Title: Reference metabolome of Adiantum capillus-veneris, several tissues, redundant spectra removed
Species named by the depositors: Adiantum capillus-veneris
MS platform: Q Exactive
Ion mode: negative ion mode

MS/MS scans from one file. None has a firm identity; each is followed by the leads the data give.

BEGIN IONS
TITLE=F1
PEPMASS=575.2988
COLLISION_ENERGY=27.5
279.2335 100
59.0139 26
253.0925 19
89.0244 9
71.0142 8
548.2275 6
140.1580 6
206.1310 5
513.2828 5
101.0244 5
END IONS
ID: Small ions: 101.0244 C4H5O3-, 89.0244 C3H5O3-, 71.0142 C3H3O2-, 59.0139 C2H3O2-.

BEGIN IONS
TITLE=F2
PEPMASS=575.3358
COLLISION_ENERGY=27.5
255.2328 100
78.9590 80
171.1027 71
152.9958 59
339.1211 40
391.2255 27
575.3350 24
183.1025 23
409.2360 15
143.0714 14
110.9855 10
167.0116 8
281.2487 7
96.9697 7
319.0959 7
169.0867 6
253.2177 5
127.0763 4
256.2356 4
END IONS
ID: Best ion formula, uncertain: C29H52O9P-. Confidence 0.58.
Assigned peaks: m/z 78.9590 O3P-; m/z 96.9697 H2O4P-; m/z 110.9855 CH4O4P-; m/z 127.0763 C7H11O2-; m/z 143.0714 C7H11O3-; m/z 152.9958 C3H6O5P-; m/z 167.0116 C4H8O5P-; m/z 169.0867 C9H13O3-; m/z 171.1027 C9H15O3-; m/z 183.1025 C10H15O3-; m/z 253.2177 C16H29O2-; m/z 255.2328 C16H31O2-; m/z 281.2487 C18H33O2-; m/z 319.0959 C13H20O7P-; m/z 391.2255 C19H36O6P-; m/z 409.2360 C19H38O7P-; m/z 575.3350 C29H52O9P- (precursor)

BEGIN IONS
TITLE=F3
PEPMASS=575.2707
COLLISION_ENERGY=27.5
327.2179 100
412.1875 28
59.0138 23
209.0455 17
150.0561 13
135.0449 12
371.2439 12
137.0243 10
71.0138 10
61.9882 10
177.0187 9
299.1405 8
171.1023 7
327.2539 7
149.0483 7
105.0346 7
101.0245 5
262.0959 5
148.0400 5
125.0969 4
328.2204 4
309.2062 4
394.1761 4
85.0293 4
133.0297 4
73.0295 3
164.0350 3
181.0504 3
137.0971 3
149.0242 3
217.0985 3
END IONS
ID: Small ions: 150.0561 C8H8NO2-, 137.0243 C7H5O3-, 101.0245 C4H5O3-, 71.0138 C3H3O2-, 59.0138 C2H3O2-.

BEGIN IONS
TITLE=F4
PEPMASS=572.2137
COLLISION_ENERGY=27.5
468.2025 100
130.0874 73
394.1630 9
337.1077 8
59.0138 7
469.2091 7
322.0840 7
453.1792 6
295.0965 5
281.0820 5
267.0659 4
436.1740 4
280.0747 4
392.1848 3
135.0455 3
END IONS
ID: Small ions: 130.0874 C6H12NO2-, 59.0138 C2H3O2-.

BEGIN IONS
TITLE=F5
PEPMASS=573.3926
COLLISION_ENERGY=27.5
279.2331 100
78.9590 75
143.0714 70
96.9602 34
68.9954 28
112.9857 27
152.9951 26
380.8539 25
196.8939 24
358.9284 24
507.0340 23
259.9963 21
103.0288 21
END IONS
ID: A weak lead: PA O-28:2, C31H59O7P, [M-H]-.

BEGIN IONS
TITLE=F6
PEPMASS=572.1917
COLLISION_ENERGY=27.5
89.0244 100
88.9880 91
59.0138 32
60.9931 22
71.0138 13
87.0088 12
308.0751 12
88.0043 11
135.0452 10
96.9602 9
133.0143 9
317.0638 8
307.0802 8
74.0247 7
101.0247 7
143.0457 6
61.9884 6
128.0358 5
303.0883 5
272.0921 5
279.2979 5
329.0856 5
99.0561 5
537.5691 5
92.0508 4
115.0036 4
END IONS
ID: Tentative formulas, best first: C24H34N3O11S-, score 0.50. The first would be C24H35N3O11S as [M-H]-. Under C24H34N3O11S-: peaks explained: 317.0638 C11H13N2O9-, 307.0802 C19H15O2S-, 272.0921 C7H18N3O6S-, 143.0457 C5H7N2O3-, 135.0452 C8H7O2-, 133.0143 C4H5O5-, 128.0358 C5H6NO3-, 115.0036 C4H3O4-, 101.0247 C4H5O3-, 99.0561 C4H7N2O-, 96.9602 HO4S-, 92.0508 C6H6N-, 89.0244 C3H5O3-, 88.9880 C2HO4-, 88.0043 C2H2NO3-, 87.0088 C3H3O3-, 74.0247 C2H4NO2-, 71.0138 C3H3O2-, 60.9931 CHO3-, 59.0138 C2H3O2-.

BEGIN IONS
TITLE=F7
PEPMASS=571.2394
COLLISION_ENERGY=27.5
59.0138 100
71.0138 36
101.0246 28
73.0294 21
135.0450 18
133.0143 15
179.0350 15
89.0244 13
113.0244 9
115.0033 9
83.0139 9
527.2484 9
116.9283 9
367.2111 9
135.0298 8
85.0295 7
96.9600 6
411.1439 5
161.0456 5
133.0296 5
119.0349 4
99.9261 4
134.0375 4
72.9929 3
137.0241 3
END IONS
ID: Best ion formula, uncertain: C27H39O13-. Confidence 0.78.
Assigned peaks: m/z 59.0138 C2H3O2-; m/z 71.0138 C3H3O2-; m/z 73.0294 C3H5O2-; m/z 83.0139 C4H3O2-; m/z 85.0295 C4H5O2-; m/z 89.0244 C3H5O3-; m/z 101.0246 C4H5O3-; m/z 113.0244 C5H5O3-; m/z 115.0033 C4H3O4-; m/z 119.0349 C4H7O4-; m/z 133.0143 C4H5O5-; m/z 133.0296 C8H5O2-; m/z 135.0298 C4H7O5-; m/z 135.0450 C8H7O2-; m/z 161.0456 C6H9O5-; m/z 179.0350 C9H7O4-

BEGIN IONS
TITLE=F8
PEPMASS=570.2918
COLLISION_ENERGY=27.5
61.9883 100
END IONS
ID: Tentative formulas, best first: C28H44NO11-, score 0.85.

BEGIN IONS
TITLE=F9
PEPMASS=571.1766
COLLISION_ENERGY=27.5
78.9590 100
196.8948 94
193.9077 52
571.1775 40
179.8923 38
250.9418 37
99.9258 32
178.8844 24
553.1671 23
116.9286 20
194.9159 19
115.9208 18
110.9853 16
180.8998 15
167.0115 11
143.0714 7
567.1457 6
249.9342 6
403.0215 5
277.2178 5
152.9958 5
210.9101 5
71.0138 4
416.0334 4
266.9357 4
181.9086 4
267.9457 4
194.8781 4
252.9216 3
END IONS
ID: Neutral losses: H2O to 553.1671. Small ions: 143.0714 C7H11O3-.

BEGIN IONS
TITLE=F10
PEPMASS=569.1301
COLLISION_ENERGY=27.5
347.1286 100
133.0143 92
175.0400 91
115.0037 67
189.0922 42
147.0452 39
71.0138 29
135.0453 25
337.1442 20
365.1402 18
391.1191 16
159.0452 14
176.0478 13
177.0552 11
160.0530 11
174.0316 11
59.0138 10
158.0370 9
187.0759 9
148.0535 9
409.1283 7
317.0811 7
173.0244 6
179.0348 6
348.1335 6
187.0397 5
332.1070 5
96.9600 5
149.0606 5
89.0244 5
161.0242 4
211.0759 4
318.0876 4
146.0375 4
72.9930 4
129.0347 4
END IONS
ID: Ion C28H25O13-, likely [M-H]- of C28H26O13; structure open. Confidence 0.94.
Assigned peaks: m/z 59.0138 C2H3O2-; m/z 71.0138 C3H3O2-; m/z 72.9930 C2HO3-; m/z 89.0244 C3H5O3-; m/z 115.0037 C4H3O4-; m/z 129.0347 C9H5O-; m/z 133.0143 C4H5O5-; m/z 135.0453 C8H7O2-; m/z 147.0452 C9H7O2-; m/z 149.0606 C9H9O2-; m/z 159.0452 C10H7O2-; m/z 160.0530 C10H8O2-•; m/z 161.0242 C9H5O3-; m/z 175.0400 C10H7O3-; m/z 176.0478 C10H8O3-•; m/z 177.0552 C10H9O3-; m/z 179.0348 C9H7O4-; m/z 187.0397 C11H7O3-; m/z 189.0922 C12H13O2-; m/z 365.1402 C22H21O5-; m/z 391.1191 C23H19O6-

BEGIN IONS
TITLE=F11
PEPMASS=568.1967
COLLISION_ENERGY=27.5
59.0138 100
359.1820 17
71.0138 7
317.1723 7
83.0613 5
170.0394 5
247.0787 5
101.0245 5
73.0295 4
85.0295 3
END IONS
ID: Small ions: 83.0613 C4H7N2-, 71.0138 C3H3O2-, 59.0138 C2H3O2-.

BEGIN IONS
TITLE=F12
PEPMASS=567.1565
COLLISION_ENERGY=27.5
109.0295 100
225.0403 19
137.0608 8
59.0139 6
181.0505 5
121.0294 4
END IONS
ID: Small ions: 109.0295 C6H5O2-, 59.0139 C2H3O2-. Tentative formulas, best first: C35H23N2O6-, score 0.29.

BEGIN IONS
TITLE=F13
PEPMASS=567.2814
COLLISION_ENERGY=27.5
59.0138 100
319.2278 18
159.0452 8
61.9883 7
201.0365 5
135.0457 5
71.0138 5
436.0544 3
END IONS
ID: Best ion formula, uncertain: C29H43O11-. Confidence 0.86.
Assigned peaks: m/z 59.0138 C2H3O2-; m/z 71.0138 C3H3O2-; m/z 135.0457 C8H7O2-; m/z 159.0452 C10H7O2-; m/z 319.2278 C20H31O3-

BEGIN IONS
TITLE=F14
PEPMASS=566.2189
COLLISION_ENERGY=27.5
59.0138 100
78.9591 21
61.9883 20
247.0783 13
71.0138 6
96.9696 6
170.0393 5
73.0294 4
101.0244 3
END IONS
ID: Small ions: 71.0138 C3H3O2-, 59.0138 C2H3O2-.

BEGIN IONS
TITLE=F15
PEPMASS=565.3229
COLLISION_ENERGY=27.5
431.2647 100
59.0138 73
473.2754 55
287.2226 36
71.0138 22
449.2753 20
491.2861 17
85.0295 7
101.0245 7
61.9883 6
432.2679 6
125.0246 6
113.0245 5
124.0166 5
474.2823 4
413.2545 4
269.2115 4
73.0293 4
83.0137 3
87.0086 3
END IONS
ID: Small ions: 125.0246 C6H5O3-, 113.0245 C5H5O3-, 101.0245 C4H5O3-, 85.0295 C4H5O2-, 71.0138 C3H3O2-, 59.0138 C2H3O2-.

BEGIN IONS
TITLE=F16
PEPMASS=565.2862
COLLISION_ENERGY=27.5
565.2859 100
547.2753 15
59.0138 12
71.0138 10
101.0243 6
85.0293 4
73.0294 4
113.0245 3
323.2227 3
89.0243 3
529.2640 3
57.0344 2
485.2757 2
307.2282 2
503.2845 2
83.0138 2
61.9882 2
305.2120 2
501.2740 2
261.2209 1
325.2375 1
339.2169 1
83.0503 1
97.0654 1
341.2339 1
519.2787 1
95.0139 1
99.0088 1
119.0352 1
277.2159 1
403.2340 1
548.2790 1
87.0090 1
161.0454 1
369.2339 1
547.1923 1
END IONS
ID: Best ion formula, uncertain: C26H45O13-. Confidence 0.89.
Assigned peaks: m/z 57.0344 C3H5O-; m/z 59.0138 C2H3O2-; m/z 71.0138 C3H3O2-; m/z 73.0294 C3H5O2-; m/z 83.0138 C4H3O2-; m/z 83.0503 C5H7O-; m/z 85.0293 C4H5O2-; m/z 87.0090 C3H3O3-; m/z 89.0243 C3H5O3-; m/z 95.0139 C5H3O2-; m/z 97.0654 C6H9O-; m/z 99.0088 C4H3O3-; m/z 101.0243 C4H5O3-; m/z 113.0245 C5H5O3-; m/z 119.0352 C4H7O4-; m/z 161.0454 C6H9O5-; m/z 305.2120 C19H29O3-; m/z 307.2282 C19H31O3-; m/z 323.2227 C19H31O4-; m/z 341.2339 C19H33O5-; m/z 403.2340 C20H35O8-; m/z 485.2757 C25H41O9- (CH4O4 lost); m/z 565.2859 C26H45O13- (precursor)
